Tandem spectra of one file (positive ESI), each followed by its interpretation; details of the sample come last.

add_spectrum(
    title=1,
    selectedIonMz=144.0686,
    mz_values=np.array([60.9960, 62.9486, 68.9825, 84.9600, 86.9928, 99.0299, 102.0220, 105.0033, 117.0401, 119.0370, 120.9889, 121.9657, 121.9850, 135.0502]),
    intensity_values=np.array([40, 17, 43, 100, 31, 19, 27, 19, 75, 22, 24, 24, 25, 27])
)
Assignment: Precursor loses C3H6 to 102.0220. No formula scored well. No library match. Eluted at 7.9 min. Energy setting: 40.

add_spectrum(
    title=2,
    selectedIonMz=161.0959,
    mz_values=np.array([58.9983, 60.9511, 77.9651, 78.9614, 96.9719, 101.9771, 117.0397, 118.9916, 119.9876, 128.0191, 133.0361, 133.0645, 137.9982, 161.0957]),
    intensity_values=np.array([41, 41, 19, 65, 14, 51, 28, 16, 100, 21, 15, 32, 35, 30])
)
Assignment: Best ion formula, uncertain: C11H13O+. Some main peaks are unassigned, so the spectrum may be mixed. The spectrum may be mixed. Eluted at 7.9 min. Energy setting: 40.

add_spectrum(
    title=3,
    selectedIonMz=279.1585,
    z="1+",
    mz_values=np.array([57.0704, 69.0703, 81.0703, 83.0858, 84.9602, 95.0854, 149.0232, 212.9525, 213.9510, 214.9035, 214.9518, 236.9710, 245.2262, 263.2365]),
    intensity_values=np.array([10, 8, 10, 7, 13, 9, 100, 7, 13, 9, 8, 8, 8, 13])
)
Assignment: Best ion formula, uncertain: C16H23O4+. The call may need more than this one scan. Eluted at 7.8 min. Energy setting: 40.
Possible structures for C16H22O4 [M+H]+ (probability): Dibutyl phthalate, CCCCOC(=O)c1ccccc1C(=O)OCCCC: 0.20 | O=C1CCC2(CC1)OOC1(O2)C2CC3CC(C2)CC1C3: 0.05 | Diisobutyl phthalate, CC(C)COC(=O)c1ccccc1C(=O)OCC(C)C: 0.05 | something else: 0.70
Assigned peaks: m/z 149.0232 C8H5O3+ | m/z 95.0854 C7H11+ | m/z 83.0858 C6H11+ | m/z 81.0703 C6H9+ | m/z 69.0703 C5H9+ | m/z 57.0704 C4H9+

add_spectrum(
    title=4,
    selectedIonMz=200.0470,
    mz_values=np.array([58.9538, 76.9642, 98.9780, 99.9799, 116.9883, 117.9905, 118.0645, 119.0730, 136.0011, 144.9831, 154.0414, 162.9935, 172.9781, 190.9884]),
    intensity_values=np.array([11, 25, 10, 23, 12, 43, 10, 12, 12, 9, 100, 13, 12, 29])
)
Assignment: Tentatively Fenclonine, NC(Cc1ccc(Cl)cc1)C(=O)O (C9H10ClNO2, [M+H]+). Some main peaks are unassigned, so the spectrum may be mixed. Eluted at 7.9 min. Energy setting: 40.

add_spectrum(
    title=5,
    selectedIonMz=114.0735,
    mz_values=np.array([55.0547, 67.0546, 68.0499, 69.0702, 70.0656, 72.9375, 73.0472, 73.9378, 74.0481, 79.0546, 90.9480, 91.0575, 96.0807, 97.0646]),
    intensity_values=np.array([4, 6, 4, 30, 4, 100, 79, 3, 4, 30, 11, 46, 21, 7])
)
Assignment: No formula scored well. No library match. The spectrum may be mixed. Eluted at 8.0 min. Energy setting: 40.

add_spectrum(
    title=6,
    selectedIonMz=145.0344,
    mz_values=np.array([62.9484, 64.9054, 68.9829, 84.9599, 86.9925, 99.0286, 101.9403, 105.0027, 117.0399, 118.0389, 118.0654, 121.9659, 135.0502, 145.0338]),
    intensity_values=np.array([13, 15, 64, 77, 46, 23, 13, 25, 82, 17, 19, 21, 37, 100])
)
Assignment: Probably not a sample metabolite as such: magnesium adduct ion, MgC4H9O4+. The spectrum may be mixed. Eluted at 8.0 min. Energy setting: 40.

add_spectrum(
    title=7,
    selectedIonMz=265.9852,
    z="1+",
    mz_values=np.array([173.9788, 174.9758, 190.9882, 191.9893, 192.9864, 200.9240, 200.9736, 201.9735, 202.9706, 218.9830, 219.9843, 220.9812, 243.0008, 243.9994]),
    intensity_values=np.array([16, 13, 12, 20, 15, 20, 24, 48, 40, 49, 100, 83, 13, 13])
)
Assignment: Reads as inorganic or metal-containing ion. The spectrum may be mixed. Eluted at 7.7 min. Energy setting: 40.

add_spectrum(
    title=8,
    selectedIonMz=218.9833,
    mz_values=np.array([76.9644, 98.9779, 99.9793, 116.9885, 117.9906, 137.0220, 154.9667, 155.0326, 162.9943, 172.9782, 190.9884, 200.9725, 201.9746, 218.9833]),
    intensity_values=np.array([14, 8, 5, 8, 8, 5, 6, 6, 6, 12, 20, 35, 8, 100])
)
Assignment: Best ion formula, uncertain: C7H4N2NaO3S+. The call may need more than this one scan. Eluted at 7.9 min. Energy setting: 40.
Assigned peaks: m/z 218.9833 C7H4N2NaO3S+ precursor | m/z 190.9884 C6H4N2NaO2S+ loss of CO | m/z 162.9943 C5H4N2NaOS+ loss of C2O2 | m/z 117.9906 C4HNNaO2+ | m/z 98.9779 C3HNOS+•

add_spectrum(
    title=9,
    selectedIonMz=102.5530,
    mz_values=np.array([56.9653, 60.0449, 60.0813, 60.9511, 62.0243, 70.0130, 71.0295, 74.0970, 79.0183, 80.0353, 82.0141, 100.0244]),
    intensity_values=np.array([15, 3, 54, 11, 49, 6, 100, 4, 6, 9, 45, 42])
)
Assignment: No formula scored well. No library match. The spectrum may be mixed. Eluted at 7.7 min. Energy setting: 40.

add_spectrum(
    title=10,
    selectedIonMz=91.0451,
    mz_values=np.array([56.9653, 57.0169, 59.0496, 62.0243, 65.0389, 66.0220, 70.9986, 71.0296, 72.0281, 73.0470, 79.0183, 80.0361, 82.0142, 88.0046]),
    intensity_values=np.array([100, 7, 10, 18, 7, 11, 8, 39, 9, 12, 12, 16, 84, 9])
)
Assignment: No formula scored well. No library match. The spectrum may be mixed. Eluted at 7.7 min. Energy setting: 40.

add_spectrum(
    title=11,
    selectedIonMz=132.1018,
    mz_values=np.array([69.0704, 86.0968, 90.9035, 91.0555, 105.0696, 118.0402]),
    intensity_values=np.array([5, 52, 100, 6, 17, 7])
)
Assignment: C6H14NO2+; most likely C6H13NO2 as [M+H]+. No structure assigned. Some main peaks are unassigned, so the spectrum may be mixed. Eluted at 7.9 min. Energy setting: 40.

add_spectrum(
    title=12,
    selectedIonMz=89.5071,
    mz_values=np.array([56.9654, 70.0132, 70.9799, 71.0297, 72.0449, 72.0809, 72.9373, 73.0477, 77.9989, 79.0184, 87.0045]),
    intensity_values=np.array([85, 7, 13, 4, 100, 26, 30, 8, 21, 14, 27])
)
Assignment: No formula scored well. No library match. The spectrum may be mixed. Eluted at 8.0 min. Energy setting: 40.

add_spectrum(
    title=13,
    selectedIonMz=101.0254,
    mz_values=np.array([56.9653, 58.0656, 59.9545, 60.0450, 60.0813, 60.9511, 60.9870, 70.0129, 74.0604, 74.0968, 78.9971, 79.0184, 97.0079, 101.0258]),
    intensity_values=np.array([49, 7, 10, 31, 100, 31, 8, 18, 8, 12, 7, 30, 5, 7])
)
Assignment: No formula scored well. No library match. Eluted at 7.9 min. Energy setting: 40.

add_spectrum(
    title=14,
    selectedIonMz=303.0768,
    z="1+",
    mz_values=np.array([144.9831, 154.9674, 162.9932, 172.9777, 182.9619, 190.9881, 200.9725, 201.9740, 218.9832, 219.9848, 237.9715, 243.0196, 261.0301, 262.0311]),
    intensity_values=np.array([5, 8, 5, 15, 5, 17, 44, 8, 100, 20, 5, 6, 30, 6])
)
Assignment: Precursor loses C3H6 to 261.0301. Ranked ion formulas (unconfirmed): C11H17ClN4O2P+ (59% of fragment height). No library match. Eluted at 7.7 min. Energy setting: 40.

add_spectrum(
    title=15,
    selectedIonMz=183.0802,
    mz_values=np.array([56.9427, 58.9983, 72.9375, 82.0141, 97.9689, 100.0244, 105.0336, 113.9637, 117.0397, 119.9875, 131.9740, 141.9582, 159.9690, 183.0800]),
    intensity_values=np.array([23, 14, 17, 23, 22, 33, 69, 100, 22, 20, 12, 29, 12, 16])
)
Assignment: Best ion formula, uncertain: C13H11O+. Some main peaks are unassigned, so the spectrum may be mixed. The spectrum may be mixed. Eluted at 7.9 min. Energy setting: 40.

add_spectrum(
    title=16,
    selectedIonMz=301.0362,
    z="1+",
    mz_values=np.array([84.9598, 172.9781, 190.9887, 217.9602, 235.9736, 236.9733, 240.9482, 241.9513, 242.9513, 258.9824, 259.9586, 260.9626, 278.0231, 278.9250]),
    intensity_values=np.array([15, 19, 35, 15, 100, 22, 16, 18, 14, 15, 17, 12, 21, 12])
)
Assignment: Reads as inorganic or metal-containing ion. Eluted at 7.8 min. Energy setting: 40.

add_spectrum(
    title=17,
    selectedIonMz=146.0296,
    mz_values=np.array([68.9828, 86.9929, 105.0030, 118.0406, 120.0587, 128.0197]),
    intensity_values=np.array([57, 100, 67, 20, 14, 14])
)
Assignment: Probably not a sample metabolite as such: magnesium adduct ion, MgC3H8NO4+. Eluted at 7.9 min. Energy setting: 40.

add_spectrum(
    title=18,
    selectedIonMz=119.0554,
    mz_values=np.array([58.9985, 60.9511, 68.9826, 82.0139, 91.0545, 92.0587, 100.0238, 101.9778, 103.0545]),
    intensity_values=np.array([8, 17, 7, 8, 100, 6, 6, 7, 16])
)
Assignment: No formula scored well. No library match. Eluted at 7.9 min. Energy setting: 40.

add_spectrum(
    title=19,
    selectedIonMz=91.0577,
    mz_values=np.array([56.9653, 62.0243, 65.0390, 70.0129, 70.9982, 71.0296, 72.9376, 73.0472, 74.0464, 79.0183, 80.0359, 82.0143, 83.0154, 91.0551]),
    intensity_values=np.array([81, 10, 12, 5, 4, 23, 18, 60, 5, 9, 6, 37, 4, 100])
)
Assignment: Precursor loses H2O to 73.0472. No formula scored well. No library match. The spectrum may be mixed. Eluted at 8.0 min. Energy setting: 40.

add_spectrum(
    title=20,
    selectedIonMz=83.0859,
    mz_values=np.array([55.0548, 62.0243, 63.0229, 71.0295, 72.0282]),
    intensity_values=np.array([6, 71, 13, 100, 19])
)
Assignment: Fragments with one fitting formula: 55.0548 C4H7+. No formula scored well. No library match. The spectrum may be mixed. Eluted at 7.8 min. Energy setting: 40.

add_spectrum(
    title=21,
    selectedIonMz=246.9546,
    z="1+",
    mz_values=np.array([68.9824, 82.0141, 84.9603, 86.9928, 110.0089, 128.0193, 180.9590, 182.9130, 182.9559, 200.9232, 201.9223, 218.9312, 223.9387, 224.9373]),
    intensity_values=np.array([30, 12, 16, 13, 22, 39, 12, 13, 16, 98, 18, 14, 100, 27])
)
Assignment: Reads as inorganic or metal-containing ion. Eluted at 7.9 min. Energy setting: 40.

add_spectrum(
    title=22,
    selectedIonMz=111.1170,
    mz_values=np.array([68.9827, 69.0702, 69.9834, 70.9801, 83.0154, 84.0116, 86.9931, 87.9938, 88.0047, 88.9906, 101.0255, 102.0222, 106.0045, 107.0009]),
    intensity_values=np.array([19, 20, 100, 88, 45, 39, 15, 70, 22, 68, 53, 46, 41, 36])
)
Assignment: Fragments with one fitting formula: 69.0702 C5H9+. No formula scored well. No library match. The spectrum may be mixed. Eluted at 8.0 min. Energy setting: 40.

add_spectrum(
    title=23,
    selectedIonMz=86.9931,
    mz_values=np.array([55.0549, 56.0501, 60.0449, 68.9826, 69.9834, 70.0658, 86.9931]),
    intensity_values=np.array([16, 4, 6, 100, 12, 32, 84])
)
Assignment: Precursor loses H2O to 68.9826. No formula scored well. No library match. Eluted at 7.8 min. Energy setting: 40.

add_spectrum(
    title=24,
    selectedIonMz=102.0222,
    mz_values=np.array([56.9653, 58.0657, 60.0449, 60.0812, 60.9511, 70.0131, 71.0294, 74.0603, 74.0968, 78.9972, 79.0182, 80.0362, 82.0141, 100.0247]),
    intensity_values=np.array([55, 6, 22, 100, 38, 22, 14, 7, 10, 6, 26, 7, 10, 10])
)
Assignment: Precursor loses C2H7N to 56.9653. No formula scored well. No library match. The spectrum may be mixed. Eluted at 7.8 min. Energy setting: 40.

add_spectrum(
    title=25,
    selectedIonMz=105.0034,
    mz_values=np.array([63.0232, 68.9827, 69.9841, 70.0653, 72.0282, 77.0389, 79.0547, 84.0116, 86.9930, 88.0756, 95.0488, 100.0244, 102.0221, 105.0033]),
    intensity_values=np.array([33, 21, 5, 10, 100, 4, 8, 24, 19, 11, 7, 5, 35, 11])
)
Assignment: No formula scored well. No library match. The spectrum may be mixed. Eluted at 7.8 min. Energy setting: 40.

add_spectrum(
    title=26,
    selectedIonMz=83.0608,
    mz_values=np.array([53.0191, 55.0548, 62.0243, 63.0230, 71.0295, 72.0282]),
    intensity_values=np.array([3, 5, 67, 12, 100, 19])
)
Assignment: Fragments with one fitting formula: 55.0548 C4H7+. No formula scored well. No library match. The spectrum may be mixed. Eluted at 7.8 min. Energy setting: 40.

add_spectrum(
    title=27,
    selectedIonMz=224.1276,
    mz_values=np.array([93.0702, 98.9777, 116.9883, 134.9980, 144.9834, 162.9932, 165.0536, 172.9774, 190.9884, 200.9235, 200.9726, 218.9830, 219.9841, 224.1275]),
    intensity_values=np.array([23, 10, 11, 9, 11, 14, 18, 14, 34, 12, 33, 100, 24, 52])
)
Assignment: Best ion formula, uncertain: C12H18NO3+. The call may need more than this one scan. Some main peaks are unassigned, so the spectrum may be mixed. The spectrum may be mixed. Eluted at 7.9 min. Energy setting: 40.

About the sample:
Species: Homo sapiens
Mass spectrometer: Thermo Q Exactive HF-X Orbitrap
Sample metadata: method: positive ion mode; strain: SNU-668 Erastin-resistant; genotype: non-targeting control shRNA; material: gastric cancer cells; sample source: NC2; chromatography: Reversed phase; ACQUITY UPLC HSS T3 (100 x 2.1 mm, 1.8 µm)
Dataset: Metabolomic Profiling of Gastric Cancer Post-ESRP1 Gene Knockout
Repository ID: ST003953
